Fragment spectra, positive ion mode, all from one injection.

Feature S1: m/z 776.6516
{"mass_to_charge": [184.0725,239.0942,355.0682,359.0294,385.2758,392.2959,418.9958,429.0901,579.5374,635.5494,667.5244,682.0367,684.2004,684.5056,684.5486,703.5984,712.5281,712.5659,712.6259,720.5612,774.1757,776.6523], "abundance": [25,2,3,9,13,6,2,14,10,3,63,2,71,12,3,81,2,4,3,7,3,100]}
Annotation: Tentative composition C44H91NO7P+. A better scan would help confirm this. Retention 483 s.

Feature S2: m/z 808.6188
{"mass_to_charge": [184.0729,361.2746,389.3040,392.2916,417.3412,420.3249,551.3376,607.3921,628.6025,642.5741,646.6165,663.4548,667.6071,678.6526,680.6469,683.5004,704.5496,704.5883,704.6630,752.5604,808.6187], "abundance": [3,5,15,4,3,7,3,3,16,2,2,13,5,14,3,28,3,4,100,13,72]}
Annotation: Tentative composition C47H87NO7P+. Retention 485 s.

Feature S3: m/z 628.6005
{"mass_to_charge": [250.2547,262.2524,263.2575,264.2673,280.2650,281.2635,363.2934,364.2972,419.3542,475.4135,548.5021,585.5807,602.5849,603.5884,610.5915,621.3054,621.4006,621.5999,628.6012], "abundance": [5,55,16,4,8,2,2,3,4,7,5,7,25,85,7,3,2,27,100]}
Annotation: The ion is C42H78NO2+. A better scan would help confirm this. Retention 487 s.

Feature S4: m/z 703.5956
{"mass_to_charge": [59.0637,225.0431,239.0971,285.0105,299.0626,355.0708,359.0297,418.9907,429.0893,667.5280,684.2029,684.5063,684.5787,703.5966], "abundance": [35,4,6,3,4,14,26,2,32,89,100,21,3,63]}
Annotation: The ion is C43H79N2O5+. This ion alone may not settle the call. Much of the strong signal is not assigned to this ion. Retention 482 s.

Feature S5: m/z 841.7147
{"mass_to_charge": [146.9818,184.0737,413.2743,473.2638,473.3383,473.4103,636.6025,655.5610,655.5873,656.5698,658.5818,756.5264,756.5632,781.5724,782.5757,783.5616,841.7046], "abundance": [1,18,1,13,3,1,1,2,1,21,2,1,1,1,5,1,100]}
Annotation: Tentative composition C49H98N2O6P+. Retention 490 s.

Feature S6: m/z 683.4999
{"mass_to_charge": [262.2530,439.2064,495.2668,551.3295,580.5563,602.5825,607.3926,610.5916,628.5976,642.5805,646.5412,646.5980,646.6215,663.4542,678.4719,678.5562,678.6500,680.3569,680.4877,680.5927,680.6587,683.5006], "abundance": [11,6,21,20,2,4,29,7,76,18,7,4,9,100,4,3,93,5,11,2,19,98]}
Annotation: The ion is C41H72KO5+. This ion alone may not settle the call. Much of the strong signal is not assigned to this ion. Retention 485 s.

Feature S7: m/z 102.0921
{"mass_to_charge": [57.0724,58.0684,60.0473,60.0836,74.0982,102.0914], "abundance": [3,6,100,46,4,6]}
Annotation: Tentative composition C5H12NO+. Retention 481 s.

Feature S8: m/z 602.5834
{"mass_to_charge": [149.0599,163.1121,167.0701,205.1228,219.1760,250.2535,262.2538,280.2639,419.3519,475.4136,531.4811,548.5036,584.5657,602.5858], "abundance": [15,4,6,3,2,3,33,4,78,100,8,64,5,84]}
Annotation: Tentative composition C40H76NO2+. A better scan would help confirm this. Much of the strong signal is not assigned to this ion. Retention 486 s.

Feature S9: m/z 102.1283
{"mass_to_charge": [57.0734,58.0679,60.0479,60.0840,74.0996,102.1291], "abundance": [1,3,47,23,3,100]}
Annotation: Tentative composition C6H16N+. Retention 491 s.

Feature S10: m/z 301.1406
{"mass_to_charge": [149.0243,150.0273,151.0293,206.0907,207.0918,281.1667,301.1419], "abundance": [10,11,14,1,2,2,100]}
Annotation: The ion is C16H22NaO4+. Retention 491 s.

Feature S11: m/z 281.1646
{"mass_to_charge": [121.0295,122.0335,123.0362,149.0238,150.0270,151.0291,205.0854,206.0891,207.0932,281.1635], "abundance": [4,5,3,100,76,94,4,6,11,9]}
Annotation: Tentative composition C16H23O4+. The selected precursor is its M+2 isotope peak. Retention 491 s.

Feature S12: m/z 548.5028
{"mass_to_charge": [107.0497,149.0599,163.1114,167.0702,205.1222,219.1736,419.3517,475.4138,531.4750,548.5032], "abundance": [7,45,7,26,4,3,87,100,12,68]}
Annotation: Likely Irganox 1076, CCCCCCCCCCCCCCCCCCOC(=O)CCc1cc(C(C)(C)C)c(O)c(C(C)(C)C)c1 or a close isomer (C35H62O3, [M+NH4]+). (p = 0.77). Retention 486 s.
Ranked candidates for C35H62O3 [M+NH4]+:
- Irganox 1076, CCCCCCCCCCCCCCCCCCOC(=O)CCc1cc(C(C)(C)C)c(O)c(C(C)(C)C)c1: 0.77
- octadecyl 3-(2,3-ditert-butyl-4-hydroxyphenyl)propanoate, CCCCCCCCCCCCCCCCCCOC(=O)CCc1ccc(O)c(C(C)(C)C)c1C(C)(C)C: 0.03
- not listed: 0.20

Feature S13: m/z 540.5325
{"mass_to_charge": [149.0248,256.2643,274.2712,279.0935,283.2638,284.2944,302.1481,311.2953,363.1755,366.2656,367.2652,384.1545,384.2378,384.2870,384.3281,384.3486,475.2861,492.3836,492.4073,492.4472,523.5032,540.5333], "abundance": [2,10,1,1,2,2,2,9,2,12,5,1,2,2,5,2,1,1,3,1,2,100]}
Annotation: Fragment formulas: 311.2953 C20H39O2+, 256.2643 C16H34NO+. Tentative composition C34H70NO3+. Retention 484 s.

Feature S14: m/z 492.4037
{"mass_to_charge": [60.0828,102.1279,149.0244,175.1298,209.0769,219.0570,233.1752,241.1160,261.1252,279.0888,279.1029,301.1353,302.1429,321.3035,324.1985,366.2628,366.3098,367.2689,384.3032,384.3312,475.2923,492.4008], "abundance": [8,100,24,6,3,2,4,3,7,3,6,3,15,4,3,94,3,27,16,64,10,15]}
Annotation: Tentative composition C30H54NO4+. (p = 0.57). Retention 484 s.

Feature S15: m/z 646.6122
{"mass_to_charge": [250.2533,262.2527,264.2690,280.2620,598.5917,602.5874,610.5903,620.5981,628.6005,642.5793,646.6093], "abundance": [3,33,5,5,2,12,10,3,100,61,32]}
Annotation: Main product ions: 628.6005 C42H78NO2+, 602.5874 C40H76NO2+, 262.2527 C18H32N+. A weak lead: Cer 42:3;O2, C42H79NO3, [M+H]+. (p = 0.60). Retention 484 s.

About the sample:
Sample origin: Mus musculus
Time: 1 year old
Sex: male
Material: retinal tissue
Method: QTOF positive mode
Dataset: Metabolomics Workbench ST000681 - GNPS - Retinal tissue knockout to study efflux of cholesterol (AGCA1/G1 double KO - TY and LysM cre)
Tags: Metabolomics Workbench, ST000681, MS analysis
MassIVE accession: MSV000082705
